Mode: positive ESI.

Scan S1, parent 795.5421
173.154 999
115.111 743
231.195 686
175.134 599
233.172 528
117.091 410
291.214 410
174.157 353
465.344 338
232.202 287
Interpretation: Tentatively CC(O)COC(C)COC(C)COC(C)COC(C)COC(C)COC(C)COC(C)COC(C)COC(C)COC(C)COC(C)COC(C)CO (C39H80O14, [M+Na]+). This scan alone may not settle the call. Retention 8.2 min.
Assigned peaks: m/z 465.344 C24H49O8+ | m/z 231.195 C13H27O3+ | m/z 175.134 C9H19O3+ | m/z 173.154 C10H21O2+ | m/z 117.091 C6H13O2+ | m/z 115.111 C7H15O+
Possible structures for C39H80O14 [M+Na]+ (probability): CC(O)COC(C)COC(C)COC(C)COC(C)COC(C)COC(C)COC(C)COC(C)COC(C)COC(C)COC(C)COC(C)CO 55% | none of these 45%

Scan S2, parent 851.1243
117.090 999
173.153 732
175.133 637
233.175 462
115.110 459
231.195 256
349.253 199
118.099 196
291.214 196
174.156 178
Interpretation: Fragments with one fitting formula: 118.099 C4H12N3O+. Retention 9.1 min.

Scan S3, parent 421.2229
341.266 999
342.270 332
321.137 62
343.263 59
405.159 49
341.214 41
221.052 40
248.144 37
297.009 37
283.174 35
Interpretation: Tentatively 2-[2-(2-dodecoxyethoxy)ethoxy]ethyl hydrogen sulfate, CCCCCCCCCCCCOCCOCCOCCOS(=O)(=O)O or a related isomer (C18H38O7S, [M+Na]+). Retention 6.1 min.
Assigned peaks: m/z 341.266 C18H38NaO4+ loss of SO3 | m/z 341.214 C17H34NaO3S+ loss of CH4O4 | m/z 321.137 C12H26NaO6S+
Possible structures for C18H38O7S [M+Na]+ (probability): 2-[2-(2-dodecoxyethoxy)ethoxy]ethyl hydrogen sulfate, CCCCCCCCCCCCOCCOCCOCCOS(=O)(=O)O 68% | none of these 32%

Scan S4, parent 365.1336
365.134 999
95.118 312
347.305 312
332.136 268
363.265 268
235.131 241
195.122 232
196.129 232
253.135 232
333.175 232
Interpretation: Best ion formula, uncertain: C20H22NaO5+. Another ion of the same compound would help confirm this. Some main peaks are unassigned, so the spectrum may be mixed. Retention 6.2 min.

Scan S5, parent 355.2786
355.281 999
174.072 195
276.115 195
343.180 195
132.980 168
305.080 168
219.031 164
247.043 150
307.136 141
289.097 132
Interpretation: Best ion formula, uncertain: C19H40NaO4+. Another ion of the same compound would help confirm this. Some main peaks are unassigned, so the spectrum may be mixed. Retention 6.9 min.

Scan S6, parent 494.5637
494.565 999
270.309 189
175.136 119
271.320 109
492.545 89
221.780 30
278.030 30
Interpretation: Best ion formula, uncertain: C34H72N+. This scan alone may not settle the call. Retention 9.2 min.

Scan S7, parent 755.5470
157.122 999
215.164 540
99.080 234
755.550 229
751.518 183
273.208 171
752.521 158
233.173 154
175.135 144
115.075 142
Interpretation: Formula candidates: C46H75O8+ 0.23. Retention 6.8 min.

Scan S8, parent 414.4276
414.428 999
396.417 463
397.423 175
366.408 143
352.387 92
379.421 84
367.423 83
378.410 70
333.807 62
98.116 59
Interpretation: Best ion formula, uncertain: C26H56NO2+. This scan alone may not settle the call. Retention 8.0 min.
Assigned peaks: m/z 414.428 C26H56NO2+ precursor | m/z 396.417 C26H54NO+ loss of H2O | m/z 378.410 C26H52N+ loss of 2 H2O | m/z 366.408 C25H52N+ loss of CH4O2

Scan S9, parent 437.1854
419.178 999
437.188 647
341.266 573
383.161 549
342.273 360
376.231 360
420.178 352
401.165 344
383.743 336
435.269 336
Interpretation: Precursor loses H2O to 419.178, 2 H2O to 401.165. Retention 6.2 min.

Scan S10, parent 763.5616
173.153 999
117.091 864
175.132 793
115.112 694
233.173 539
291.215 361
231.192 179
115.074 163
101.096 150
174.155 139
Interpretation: Unknown. Retention 9.7 min.

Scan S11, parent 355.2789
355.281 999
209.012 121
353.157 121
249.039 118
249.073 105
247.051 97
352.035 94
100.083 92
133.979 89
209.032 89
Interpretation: Best ion formula, uncertain: C19H40NaO4+. Another ion of the same compound would help confirm this. Retention 6.8 min.

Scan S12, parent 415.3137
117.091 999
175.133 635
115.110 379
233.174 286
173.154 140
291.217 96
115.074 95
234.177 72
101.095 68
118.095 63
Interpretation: Formula candidates: C22H43N2O5+ 0.12. Retention 7.6 min.

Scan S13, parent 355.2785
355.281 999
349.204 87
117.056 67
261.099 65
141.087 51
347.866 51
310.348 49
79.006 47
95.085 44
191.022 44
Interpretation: Best ion formula, uncertain: C19H40NaO4+. Another ion of the same compound would help confirm this. Retention 6.8 min.

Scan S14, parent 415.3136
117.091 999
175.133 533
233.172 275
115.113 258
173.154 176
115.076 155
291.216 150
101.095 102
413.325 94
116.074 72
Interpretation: Formula candidates: C22H43N2O5+ 0.11. Retention 7.5 min.

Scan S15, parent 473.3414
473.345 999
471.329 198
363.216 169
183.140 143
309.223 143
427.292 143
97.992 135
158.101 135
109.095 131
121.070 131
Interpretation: Best ion formula, uncertain: C24H50NaO7+. Another ion of the same compound would help confirm this. Some main peaks are unassigned, so the spectrum may be mixed. Retention 6.3 min.

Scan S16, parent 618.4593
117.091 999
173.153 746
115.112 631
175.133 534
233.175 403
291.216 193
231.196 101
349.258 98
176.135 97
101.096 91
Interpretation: Formula candidates: C33H64NO9+ 0.37. Retention 8.8 min.

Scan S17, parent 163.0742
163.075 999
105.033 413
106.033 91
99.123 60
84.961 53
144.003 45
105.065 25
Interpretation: Best ion formula, uncertain: C10H11O2+. Retention 6.1 min.
Assigned peaks: m/z 163.075 C10H11O2+ precursor | m/z 105.033 C7H5O+ loss of C3H6O
Possible structures for C10H10O2 [M+H]+ (probability): Benzoylacetone, CC(=O)CC(=O)c1ccccc1 30% | Allyl benzoate, C=CCOC(=O)c1ccccc1 4% | none of these 66%

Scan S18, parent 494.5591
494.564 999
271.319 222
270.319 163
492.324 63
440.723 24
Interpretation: Best ion formula, uncertain: C34H72N+. This scan alone may not settle the call. Retention 9.2 min.

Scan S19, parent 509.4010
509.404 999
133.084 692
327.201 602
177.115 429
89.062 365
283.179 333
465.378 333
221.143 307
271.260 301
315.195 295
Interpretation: Best ion formula, uncertain: C27H57O8+. This scan alone may not settle the call. Retention 7.0 min.

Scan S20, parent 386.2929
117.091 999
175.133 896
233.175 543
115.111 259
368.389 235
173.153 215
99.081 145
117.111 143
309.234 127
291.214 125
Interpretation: Best ion formula, uncertain: C21H40NO5+. The call may need more than this one scan. Retention 7.4 min.
Assigned peaks: m/z 291.214 C15H31O5+ loss of C6H9N | m/z 233.175 C12H25O4+ | m/z 175.133 C9H19O3+ | m/z 173.153 C10H21O2+ | m/z 117.091 C6H13O2+ | m/z 115.111 C7H15O+ | m/z 99.081 C6H11O+

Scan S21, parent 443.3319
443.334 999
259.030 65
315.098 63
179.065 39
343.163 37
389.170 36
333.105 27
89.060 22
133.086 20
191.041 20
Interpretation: Best ion formula, uncertain: C23H48NaO6+. Another ion of the same compound would help confirm this. Retention 6.7 min.

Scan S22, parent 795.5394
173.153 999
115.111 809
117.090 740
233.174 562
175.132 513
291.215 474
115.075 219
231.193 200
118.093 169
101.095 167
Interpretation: Tentatively CC(O)COC(C)COC(C)COC(C)COC(C)COC(C)COC(C)COC(C)COC(C)COC(C)COC(C)COC(C)COC(C)CO (C39H80O14, [M+Na]+). Retention 8.0 min.
Assigned peaks: m/z 291.215 C15H31O5+ | m/z 233.174 C12H25O4+ | m/z 231.193 C13H27O3+ | m/z 175.132 C9H19O3+ | m/z 173.153 C10H21O2+ | m/z 117.090 C6H13O2+ | m/z 115.111 C7H15O+ | m/z 115.075 C6H11O2+ | m/z 101.095 C6H13O+
Possible structures for C39H80O14 [M+Na]+ (probability): CC(O)COC(C)COC(C)COC(C)COC(C)COC(C)COC(C)COC(C)COC(C)COC(C)COC(C)COC(C)COC(C)CO 59% | none of these 41%

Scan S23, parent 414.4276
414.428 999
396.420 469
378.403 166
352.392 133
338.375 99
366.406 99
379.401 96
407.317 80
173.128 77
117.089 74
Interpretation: Best ion formula, uncertain: C26H56NO2+. This scan alone may not settle the call. Retention 7.9 min.

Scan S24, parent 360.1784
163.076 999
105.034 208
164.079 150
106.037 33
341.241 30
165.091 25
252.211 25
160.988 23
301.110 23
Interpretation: Tentatively Di(propylene glycol) dibenzoate, CC(COCC(C)OC(=O)c1ccccc1)OC(=O)c1ccccc1 or a related isomer (C20H22O5, [M+NH4]+). This scan alone may not settle the call. Retention 6.1 min.
Assigned peaks: m/z 163.076 C10H11O2+ | m/z 105.034 C7H5O+
Possible structures for C20H22O5 [M+NH4]+ (probability): Di(propylene glycol) dibenzoate, CC(COCC(C)OC(=O)c1ccccc1)OC(=O)c1ccccc1 26% | 2-(2-benzoyloxypropoxy)propyl benzoate, CC(COC(=O)c1ccccc1)OCC(C)OC(=O)c1ccccc1 9% | 2-(1-benzoyloxypropan-2-yloxy)propyl benzoate, CC(COC(=O)c1ccccc1)OC(C)COC(=O)c1ccccc1 8% | 3-(3-benzoyloxypropoxy)propyl benzoate, O=C(OCCCOCCCOC(=O)c1ccccc1)c1ccccc1 6% | none of these 51%

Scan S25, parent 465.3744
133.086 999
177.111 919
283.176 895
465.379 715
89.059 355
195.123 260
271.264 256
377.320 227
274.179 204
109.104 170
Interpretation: Best ion formula, uncertain: C25H53O7+. This scan alone may not settle the call. Retention 7.0 min.
Assigned peaks: m/z 465.379 C25H53O7+ precursor | m/z 283.176 C12H27O7+ | m/z 271.264 C17H35O2+ | m/z 195.123 C8H19O5+
Possible structures for C25H52O7 [M+H]+ (probability): CCCCCCCCCCCCCOCCOCCOCCOCCOCCOCCO 27% | CC(C)CCCCCCCCCCOCCOCCOCCOCCOCCOCCO 4% | CCCCCCCCC(CCCC)OCCOCCOCCOCCOCCOCCO 3% | CCCCCCCC(CCCCC)OCCOCCOCCOCCOCCOCCO 3% | CCCCCCCOCCOCCOCCOCCOCCOCCOCCCCCC 3% | none of these 60%

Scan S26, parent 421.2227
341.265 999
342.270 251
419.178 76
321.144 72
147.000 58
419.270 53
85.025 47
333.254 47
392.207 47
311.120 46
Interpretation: C18H38NaO7S+; most likely C18H38O7S as [M+Na]+. No structure assigned. Likely class: Organic sulfuric acids and derivatives. This scan alone may not settle the call. Retention 6.1 min.
Assigned peaks: m/z 341.265 C18H38NaO4+ loss of SO3 | m/z 85.025 C2H6NaO2+
Possible structures for C18H38O7S [M+Na]+ (probability): 2-[2-(2-dodecoxyethoxy)ethoxy]ethyl hydrogen sulfate, CCCCCCCCCCCCOCCOCCOCCOS(=O)(=O)O 37% | none of these 63%

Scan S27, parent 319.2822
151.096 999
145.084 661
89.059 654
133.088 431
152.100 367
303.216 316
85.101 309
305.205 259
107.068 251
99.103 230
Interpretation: Best ion formula, uncertain: C18H39O4+. Retention 6.7 min.

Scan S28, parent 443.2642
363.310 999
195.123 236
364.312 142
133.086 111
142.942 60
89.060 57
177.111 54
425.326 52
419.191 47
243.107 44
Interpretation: Tentatively CCCCCCCCCCCCOCCOCCOCCOCCOS(=O)(=O)O or a related isomer (C20H42O8S, [M+H]+). Likely class: Organic sulfuric acids and derivatives. This scan alone may not settle the call. Retention 6.2 min.
Assigned peaks: m/z 363.310 C20H43O5+ loss of SO3 | m/z 195.123 C8H19O5+ | m/z 177.111 C8H17O4+ | m/z 133.086 C6H13O3+ | m/z 89.060 C4H9O2+
Possible structures for C20H42O8S [M+H]+ (probability): CCCCCCCCCCCCOCCOCCOCCOCCOS(=O)(=O)O 69% | none of these 31%

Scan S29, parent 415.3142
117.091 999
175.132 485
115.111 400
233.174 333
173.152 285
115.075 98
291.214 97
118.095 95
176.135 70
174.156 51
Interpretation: Formula candidates: C22H43N2O5+ 0.19. Retention 7.6 min.

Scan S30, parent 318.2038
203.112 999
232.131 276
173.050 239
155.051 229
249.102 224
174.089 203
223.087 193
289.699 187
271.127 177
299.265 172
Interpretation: Best ion formula, uncertain: C19H28NO3+. This scan alone may not settle the call. Retention 6.6 min.

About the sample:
Organism or sample type: Homo sapiens
Acquired on: maXis
Preparation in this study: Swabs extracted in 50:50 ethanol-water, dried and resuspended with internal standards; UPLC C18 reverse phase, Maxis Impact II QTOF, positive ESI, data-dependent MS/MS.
Sample: material: skin swab, armpit; clinical group: healthy; method: reverse phase C18, positive ESI, Maxis Impact II; time: Week 4
Study: Lululemon clothes study
MassIVE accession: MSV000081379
